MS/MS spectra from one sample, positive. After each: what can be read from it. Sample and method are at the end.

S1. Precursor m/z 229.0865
229.0862:100[C14H13O3+ precursor] 135.0442:75[C8H7O2+ loss of C6H6O] 107.0493:45[C7H7O+ loss of C7H6O2] 119.0493:28[C8H7O+ loss of C6H6O2] 91.0543:15[C7H7+ benzyl/tropylium] 211.0756:10[C14H11O2+ loss of H2O] 183.0806:9[C13H11O+ loss of CH2O2] 165.0703:7[C13H9+ loss of CH2O2 + H2O] 111.0443:5[C6H7O2+ loss of C8H6O] 145.0648:4[C10H9O+ loss of C4H4O2] 120.0571:4 136.0522:3
Result: [M+H]+ of C14H12O3, probably O=C1C=C(C=Cc2ccc(O)cc2)C=C(O)C1. (p = 0.75). Retention 6.7 min.
Structure candidates for C14H12O3 [M+H]+, most likely first: O=C1C=C(C=Cc2ccc(O)cc2)C=C(O)C1: 0.75; other: 0.25

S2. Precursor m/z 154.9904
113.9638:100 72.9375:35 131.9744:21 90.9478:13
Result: Likely inorganic or metal-containing ion. (p = 0.80). Retention 5.7 min.

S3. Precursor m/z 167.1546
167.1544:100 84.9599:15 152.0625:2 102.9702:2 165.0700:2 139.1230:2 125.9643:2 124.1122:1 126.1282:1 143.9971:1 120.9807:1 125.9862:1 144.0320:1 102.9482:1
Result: Ion formula probably C10H19N2+. This spectrum alone may not be enough to confirm it. Retention 6.3 min.

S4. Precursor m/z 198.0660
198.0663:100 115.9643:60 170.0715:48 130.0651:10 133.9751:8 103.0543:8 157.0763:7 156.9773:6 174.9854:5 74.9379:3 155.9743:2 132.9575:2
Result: Precursor loses CO to 170.0715. Retention 5.8 min.

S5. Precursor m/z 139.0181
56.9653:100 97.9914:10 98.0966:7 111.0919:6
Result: Reads as calcium adduct ion (CaC4H7N2O+). A better scan would help confirm this. (p = 0.90). Retention 6.6 min.

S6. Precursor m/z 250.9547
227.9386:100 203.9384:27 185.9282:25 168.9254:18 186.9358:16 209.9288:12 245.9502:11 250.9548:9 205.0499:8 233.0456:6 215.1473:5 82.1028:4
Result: Likely inorganic or metal-containing ion. (p = 0.80). Retention 5.3 min.

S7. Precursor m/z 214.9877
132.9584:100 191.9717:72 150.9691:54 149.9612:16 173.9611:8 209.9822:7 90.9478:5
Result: Likely inorganic or metal-containing ion. (p = 0.80). Retention 5.3 min.

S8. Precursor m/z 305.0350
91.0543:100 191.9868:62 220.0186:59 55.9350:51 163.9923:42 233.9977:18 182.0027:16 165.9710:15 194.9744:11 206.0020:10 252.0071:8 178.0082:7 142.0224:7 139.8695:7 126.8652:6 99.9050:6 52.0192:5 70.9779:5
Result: Ranked ion formulas (unconfirmed): C12H9N4O4S+ (72% of fragment height). Retention 6.6 min.

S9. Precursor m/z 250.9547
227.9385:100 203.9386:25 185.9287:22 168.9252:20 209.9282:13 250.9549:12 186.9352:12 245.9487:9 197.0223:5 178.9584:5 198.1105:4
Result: Likely inorganic or metal-containing ion. (p = 0.80). Retention 6.1 min.

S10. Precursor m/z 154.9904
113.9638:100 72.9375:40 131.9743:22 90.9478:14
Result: Likely inorganic or metal-containing ion. (p = 0.80). Retention 6.6 min.

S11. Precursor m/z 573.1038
421.0556:100[C22H13O9+ loss of C8H8O3] 123.0442:37[C7H7O2+] 411.0706:27[C21H15O9+ loss of C9H6O3] 297.0395:21[C16H9O6+] 163.0393:21[C9H7O3+] 299.0558:19[C16H11O6+] 365.0298:18 327.0504:17[C17H11O7+] 135.0438:15[C8H7O2+] 379.0471:14 311.0561:12[C17H11O6+] 423.0743:11 83.0130:11[C4H3O2+] 367.0461:10[C19H11O8+] 403.0470:9 393.0592:9 281.0452:9[C16H9O5+] 323.0559:8[C18H11O6+] 315.0515:7[C16H11O7+] 337.0338:7 351.0529:7 153.0181:6[C7H5O4+]
Result: Ion C30H21O12+, likely [M+H]+ of C30H20O12; structure open. (p = 0.90). Retention 5.7 min.
Structure candidates for C30H20O12 [M+H]+, most likely first: O=C1CC(c2ccc(O)c(O)c2)Oc2c1c(O)cc(O)c2-c1cc(-c2cc(=O)c3c(O)cc(O)cc3o2)cc(O)c1O: 0.07; O=C1CC(c2ccc(O)c(O)c2)Oc2cc(O)c(-c3c(-c4cc(=O)c5c(O)cc(O)cc5o4)ccc(O)c3O)c(O)c21: 0.03; other: 0.90

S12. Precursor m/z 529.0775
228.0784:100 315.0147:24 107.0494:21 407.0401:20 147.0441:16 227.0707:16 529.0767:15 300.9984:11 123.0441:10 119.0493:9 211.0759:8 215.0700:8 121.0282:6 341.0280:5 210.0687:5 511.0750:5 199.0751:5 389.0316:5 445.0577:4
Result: Not annotated. Retention 6.1 min.

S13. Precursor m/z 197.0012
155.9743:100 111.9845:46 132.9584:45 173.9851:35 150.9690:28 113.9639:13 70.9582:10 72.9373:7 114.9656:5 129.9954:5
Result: Likely inorganic or metal-containing ion. (p = 0.80). Retention 5.4 min.

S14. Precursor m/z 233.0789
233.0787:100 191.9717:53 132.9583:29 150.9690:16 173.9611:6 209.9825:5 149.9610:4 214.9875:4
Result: Likely inorganic or metal-containing ion. (p = 0.80). Retention 6.0 min.

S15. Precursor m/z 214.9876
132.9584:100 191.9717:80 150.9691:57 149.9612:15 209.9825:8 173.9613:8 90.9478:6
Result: Likely inorganic or metal-containing ion. (p = 0.80). Retention 5.8 min.

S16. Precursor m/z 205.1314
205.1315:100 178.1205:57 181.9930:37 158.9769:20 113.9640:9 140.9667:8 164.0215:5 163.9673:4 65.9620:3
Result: Ion formula probably C10H18N2NaO+. Retention 5.8 min.

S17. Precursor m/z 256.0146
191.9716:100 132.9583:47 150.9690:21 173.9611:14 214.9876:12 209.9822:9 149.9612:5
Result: Likely inorganic or metal-containing ion. (p = 0.80). Retention 5.3 min.

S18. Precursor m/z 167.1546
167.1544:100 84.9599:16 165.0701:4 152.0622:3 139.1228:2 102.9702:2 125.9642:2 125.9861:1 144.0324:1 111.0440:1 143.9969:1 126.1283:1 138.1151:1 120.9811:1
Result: Ion formula probably C10H19N2+. This spectrum alone may not be enough to confirm it. Retention 5.6 min.

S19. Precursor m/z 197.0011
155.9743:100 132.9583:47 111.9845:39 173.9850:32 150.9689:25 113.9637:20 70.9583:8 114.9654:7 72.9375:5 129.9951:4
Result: Likely inorganic or metal-containing ion. (p = 0.80). Retention 6.3 min.

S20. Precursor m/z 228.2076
72.0811:100[C4H10N+ loss of C8H16N2O] 183.1494:68[C10H19N2O+ loss of C2H7N] 156.1385:56[C9H18NO+ loss of C3H8N2] 163.9407:18 163.0185:17 119.9756:13 182.0317:12 181.0291:11 164.0215:11 186.9566:10 145.9543:7 54.9157:6
Result: Ion formula probably C12H26N3O+. (p = 0.58). Retention 5.9 min.

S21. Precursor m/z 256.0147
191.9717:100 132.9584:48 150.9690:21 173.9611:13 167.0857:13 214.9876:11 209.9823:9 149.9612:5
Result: Likely inorganic or metal-containing ion. (p = 0.80). Retention 6.4 min.

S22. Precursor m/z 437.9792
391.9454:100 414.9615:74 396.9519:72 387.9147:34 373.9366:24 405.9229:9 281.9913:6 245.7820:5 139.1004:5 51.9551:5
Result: Likely inorganic or metal-containing ion. (p = 0.80). Retention 5.6 min.

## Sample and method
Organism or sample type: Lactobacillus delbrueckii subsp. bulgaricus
Acquired on: Q Exactive
Time: 120 h
Setting: anaerobic
Material: bacterial culture
Extract: methanol-water 4:1
Method: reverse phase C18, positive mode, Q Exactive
Medium: PBS 1x enriched with chemical compounds
Data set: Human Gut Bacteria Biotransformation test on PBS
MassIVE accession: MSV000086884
